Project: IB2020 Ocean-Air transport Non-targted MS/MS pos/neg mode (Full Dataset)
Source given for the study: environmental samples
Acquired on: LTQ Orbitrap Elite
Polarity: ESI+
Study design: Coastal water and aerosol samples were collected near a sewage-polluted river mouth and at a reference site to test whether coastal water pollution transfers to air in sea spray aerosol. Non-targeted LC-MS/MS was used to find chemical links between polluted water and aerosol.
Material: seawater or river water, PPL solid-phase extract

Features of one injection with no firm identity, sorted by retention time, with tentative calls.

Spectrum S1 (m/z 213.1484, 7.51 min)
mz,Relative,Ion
213.1478,57,C12H21O3+ precursor
198.1035,8,
195.1372,100,C12H19O2+ (loss of H2O)
195.1021,8,
193.0600,8,
185.1320,20,
185.0954,31,
185.0596,11,
177.1275,8,C12H17O+ (loss of 2 H2O)
171.1161,18,
171.0798,10,
157.1009,16,
149.1319,9,C11H17+ (loss of CH2O2 + H2O)
139.1110,12,C9H15O+ (loss of C3H6O2)
139.0745,16,C8H11O2+ (loss of C4H10O)
135.1162,17,C10H15+ (loss of C2H6O3)
127.0753,9,C7H11O2+ (loss of C5H10O)
125.0597,8,C7H9O2+ (loss of C5H12O)
121.1003,13,C9H13+ (loss of C3H8O3)
83.0850,15,C6H11+
Which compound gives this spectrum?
Likely formula C12H20O3 ([M+H]+, ion C12H21O3+).

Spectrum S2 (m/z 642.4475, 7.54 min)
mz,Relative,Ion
642.4445,74,C37H60N3O6+ precursor
625.4371,40,
624.4336,100,C37H58N3O5+ (loss of H2O)
607.4271,16,
606.4229,36,C37H56N3O4+ (loss of 2 H2O)
527.3456,7,C31H47N2O5+
459.3192,7,C27H43N2O4+
318.2046,17,C19H28NO3+
307.2364,6,C18H31N2O2+
300.1943,8,C19H26NO2+
290.2096,34,C18H28NO2+
273.2033,6,
272.1996,35,C18H26NO+
201.1227,5,C9H17N2O3+
184.1320,7,C10H18NO2+
182.1528,12,C11H20NO+
168.1373,18,C10H18NO+
167.1252,6,
166.1218,77,C10H16NO+
164.1425,40,C11H18N+
162.1266,8,C11H16N+
150.1269,16,C10H16N+
148.1113,7,C10H14N+
126.0906,6,C7H12NO+
124.1114,6,C8H14N+
122.0956,8,C8H12N+
114.0904,7,C6H12NO+
98.0957,12,C6H12N+
Identity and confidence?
Likely formula C37H59N3O6 ([M+H]+, ion C37H60N3O6+).

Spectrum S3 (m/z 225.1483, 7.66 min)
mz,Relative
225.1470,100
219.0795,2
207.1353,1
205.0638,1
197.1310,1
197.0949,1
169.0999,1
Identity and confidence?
The ion is C13H21O3+. A better scan would help confirm this.

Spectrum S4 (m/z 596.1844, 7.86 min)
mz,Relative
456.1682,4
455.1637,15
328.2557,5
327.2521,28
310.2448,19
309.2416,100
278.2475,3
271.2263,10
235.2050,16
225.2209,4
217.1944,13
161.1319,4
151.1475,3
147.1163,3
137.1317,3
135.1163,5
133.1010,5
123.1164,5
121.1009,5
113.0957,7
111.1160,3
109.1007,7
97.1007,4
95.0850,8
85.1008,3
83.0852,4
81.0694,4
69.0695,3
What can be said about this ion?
Losses from the precursor: C2H8NO4P to 455.1637. Low-mass fragments fit 113.0957 C7H13O+, 109.1007 C8H13+, 95.0850 C7H11+.

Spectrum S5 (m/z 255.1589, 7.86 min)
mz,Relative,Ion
240.1141,6,
237.1663,14,
237.1470,9,C14H21O3+ (loss of H2O)
237.1271,10,
227.1419,18,
227.1053,18,
227.0683,5,
223.0956,8,
213.1268,15,
213.0899,13,
213.0488,6,
211.1473,6,
209.1533,5,C13H21O2+ (loss of CH2O2)
209.1328,15,
209.0953,7,
199.0958,100,C10H15O4+ (loss of C4H8)
197.1324,8,
195.1167,16,
195.1010,15,C11H15O3+ (loss of C3H8O)
195.0801,10,
185.0954,12,C13H13O+ (loss of CH10O3)
183.0179,5,
181.0854,53,C10H13O3+ (loss of C4H10O)
171.1167,6,C13H15+ (loss of CH8O4)
169.1003,5,C13H13+ (loss of CH10O4)
167.0699,6,C9H11O3+ (loss of C5H12O)
143.0334,9,C6H7O4+
135.0801,6,C9H11O+
Best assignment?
Ion formula probably C14H23O4+.
Chance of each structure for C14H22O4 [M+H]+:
  diethyl 2-(2-methylprop-2-enyl)-2-prop-2-enylpropanedioate, C=CCC(CC(=C)C)(C(=O)OCC)C(=O)OCC (0.14)
  diethyl 2-[(E)-but-2-en-2-yl]-2-prop-2-enylpropanedioate, C=CCC(C(=O)OCC)(C(=O)OCC)C(C)=CC (0.12)
  something else (0.74)

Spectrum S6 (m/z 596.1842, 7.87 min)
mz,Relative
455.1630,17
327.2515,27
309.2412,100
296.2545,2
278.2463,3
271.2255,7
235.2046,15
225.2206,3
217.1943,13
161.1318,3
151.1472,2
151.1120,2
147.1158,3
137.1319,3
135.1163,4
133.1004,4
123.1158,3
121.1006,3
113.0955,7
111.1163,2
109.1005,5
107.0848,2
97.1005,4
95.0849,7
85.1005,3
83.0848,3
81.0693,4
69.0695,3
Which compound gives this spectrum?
Losses from the precursor: C2H8NO4P to 455.1630. Low-mass fragments fit 113.0955 C7H13O+, 109.1005 C8H13+, 95.0849 C7H11+.

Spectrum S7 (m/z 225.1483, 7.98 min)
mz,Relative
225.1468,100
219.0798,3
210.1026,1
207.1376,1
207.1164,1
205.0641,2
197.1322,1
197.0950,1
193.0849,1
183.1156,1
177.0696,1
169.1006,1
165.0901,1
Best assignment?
The ion is C13H21O3+. A better scan would help confirm this.

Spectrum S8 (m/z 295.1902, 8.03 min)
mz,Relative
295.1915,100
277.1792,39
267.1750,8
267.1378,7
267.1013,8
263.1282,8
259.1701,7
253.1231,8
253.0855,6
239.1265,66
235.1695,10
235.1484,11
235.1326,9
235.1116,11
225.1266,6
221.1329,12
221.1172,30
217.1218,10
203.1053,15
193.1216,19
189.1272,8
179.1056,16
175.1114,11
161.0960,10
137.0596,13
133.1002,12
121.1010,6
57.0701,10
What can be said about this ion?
Losses from the precursor: H2O to 277.1792, C4H8 to 239.1265. Low-mass fragments fit 133.1002 C10H13+, 121.1010 C9H13+, 57.0701 C4H9+.

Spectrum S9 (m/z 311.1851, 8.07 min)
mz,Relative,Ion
311.1844,3,C17H27O5+ precursor
293.1737,3,
255.1218,16,C13H19O5+ (loss of C4H8)
238.1146,1,
237.1113,100,C13H17O4+ (loss of C4H10O)
209.1165,55,C12H17O3+
181.0488,3,
57.0695,1,
What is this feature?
Likely formula C17H26O5 ([M+H]+, ion C17H27O5+).

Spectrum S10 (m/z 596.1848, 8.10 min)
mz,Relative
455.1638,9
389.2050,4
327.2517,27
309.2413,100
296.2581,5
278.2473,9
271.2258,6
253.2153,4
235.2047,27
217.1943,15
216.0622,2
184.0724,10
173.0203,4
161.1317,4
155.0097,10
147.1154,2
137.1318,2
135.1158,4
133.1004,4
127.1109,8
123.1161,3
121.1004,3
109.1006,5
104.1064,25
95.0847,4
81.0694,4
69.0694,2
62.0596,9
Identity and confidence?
Low-mass fragments fit 127.1109 C8H15O+, 104.1064 C5H14NO+, 62.0596 C2H8NO+. Formula candidates: C22H35N3O14P+ (97% of fragment height).

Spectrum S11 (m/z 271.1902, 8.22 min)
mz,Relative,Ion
271.1899,93,C15H27O4+ precursor
253.1586,6,
253.1214,4,
243.1742,4,
243.1366,5,
229.1578,4,
229.1210,5,
225.1635,4,
225.1272,4,
215.1271,100,C11H19O4+ (loss of C4H8)
214.1190,9,
213.1272,3,
211.1472,6,
211.1113,7,
197.1529,38,C12H21O2+ (loss of C3H6O2)
197.1325,3,
197.0959,4,
187.1110,3,
183.1167,4,C14H15+ (loss of CH12O4)
169.1580,4,C11H21O+
159.1014,3,
151.1479,4,
141.0905,90,C8H13O2+
123.0800,15,C8H11O+
113.0956,17,C7H13O+
103.0385,3,
95.0851,5,C7H11+
57.0695,4,
Best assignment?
Likely formula C15H26O4 ([M+H]+, ion C15H27O4+).

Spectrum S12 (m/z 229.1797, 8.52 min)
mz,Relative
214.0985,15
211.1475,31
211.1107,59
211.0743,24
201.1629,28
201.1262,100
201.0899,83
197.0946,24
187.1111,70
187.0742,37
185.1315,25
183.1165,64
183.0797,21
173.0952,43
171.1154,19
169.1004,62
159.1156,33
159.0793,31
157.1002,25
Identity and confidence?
The ion is C13H25O3+. A better scan would help confirm this.

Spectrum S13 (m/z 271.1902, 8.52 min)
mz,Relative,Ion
271.1909,68,C15H27O4+ precursor
253.1583,14,
253.1224,9,
243.1730,9,
243.1357,12,
229.1575,9,
229.1212,13,
225.1628,11,
225.1261,8,
215.1267,100,C11H19O4+ (loss of C4H8)
213.1275,6,
211.1474,24,
211.1113,17,
211.0757,6,
201.1125,7,
197.1540,40,
197.1335,7,
197.0967,6,
187.1107,8,C13H15O+ (loss of C2H12O3)
183.1159,8,C14H15+ (loss of CH12O4)
171.1172,6,
169.1004,8,C13H13+
159.1022,6,
143.0859,6,C11H11+
141.0904,48,C8H13O2+
123.0804,10,C8H11O+
113.0955,10,C7H13O+
57.0702,12,C4H9+
Which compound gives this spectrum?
Likely formula C15H26O4 ([M+H]+, ion C15H27O4+).

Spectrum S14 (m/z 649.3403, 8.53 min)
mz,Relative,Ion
649.3378,100,C29H54NaO14+ precursor
488.2882,3,
487.2853,14,C23H44NaO9+
347.0928,2,C12H20NaO10+
What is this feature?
Likely formula C29H54O14 ([M+Na]+, ion C29H54NaO14+). Likely class: Glycerolipids.

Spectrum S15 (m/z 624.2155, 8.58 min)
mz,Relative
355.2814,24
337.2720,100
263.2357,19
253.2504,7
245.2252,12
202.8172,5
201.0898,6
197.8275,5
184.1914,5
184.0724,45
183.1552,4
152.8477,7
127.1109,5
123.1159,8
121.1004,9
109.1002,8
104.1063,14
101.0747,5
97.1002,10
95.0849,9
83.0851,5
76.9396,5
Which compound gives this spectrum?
Low-mass fragments fit 123.1159 C9H15+, 121.1004 C9H13+, 104.1063 C5H14NO+, 95.0849 C7H11+, 83.0851 C6H11+.

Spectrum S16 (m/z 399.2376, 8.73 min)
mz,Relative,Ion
381.2396,1,
363.2132,1,
343.1735,3,
339.1940,1,
339.1565,1,
325.1999,8,C18H29O5+ (loss of C3H6O2)
311.1472,14,C16H23O6+ (loss of C5H12O)
293.1734,10,C17H25O4+
293.1381,3,
269.1370,30,C14H21O5+
265.1775,1,
255.0847,2,
251.1264,7,C14H19O4+
237.1111,100,C13H17O4+
223.1306,2,
219.1004,1,
209.1163,28,C12H17O3+
191.1059,1,
189.0749,71,C8H13O5+
181.0493,2,
157.0488,7,C7H9O4+
117.0539,3,
115.0382,6,C5H7O3+
Which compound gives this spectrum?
Likely formula C21H34O7 ([M+H]+, ion C21H35O7+).

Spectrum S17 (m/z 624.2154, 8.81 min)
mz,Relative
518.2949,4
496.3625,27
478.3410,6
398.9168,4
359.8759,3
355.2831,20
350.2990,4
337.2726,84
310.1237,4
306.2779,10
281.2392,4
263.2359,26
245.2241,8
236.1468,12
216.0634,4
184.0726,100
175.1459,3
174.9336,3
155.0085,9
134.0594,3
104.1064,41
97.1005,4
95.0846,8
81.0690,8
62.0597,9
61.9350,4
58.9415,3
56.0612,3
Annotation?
Low-mass fragments fit 104.1064 C5H14NO+, 62.0597 C2H8NO+.

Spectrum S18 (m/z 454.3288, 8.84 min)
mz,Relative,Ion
454.3334,22,
326.3413,3,
299.2559,1,
184.0726,23,C5H15NO4P+
124.9992,4,
104.1064,100,C5H14NO+
86.0960,5,C5H12N+
Annotation?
Likely the lipid LPC O-14:0 (C22H48NO6P, [M+H]+).

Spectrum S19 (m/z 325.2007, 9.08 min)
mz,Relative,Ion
325.2000,1,C18H29O5+ precursor
293.1739,4,
270.1408,2,
269.1375,15,C14H21O5+ (loss of C4H8)
265.1790,1,
251.1269,3,
238.1147,10,
237.1114,100,C13H17O4+ (loss of C5H12O)
210.1199,4,
209.1166,47,C12H17O3+
181.0490,2,
115.0385,1,
Annotation?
Likely formula C18H28O5 ([M+H]+, ion C18H29O5+).
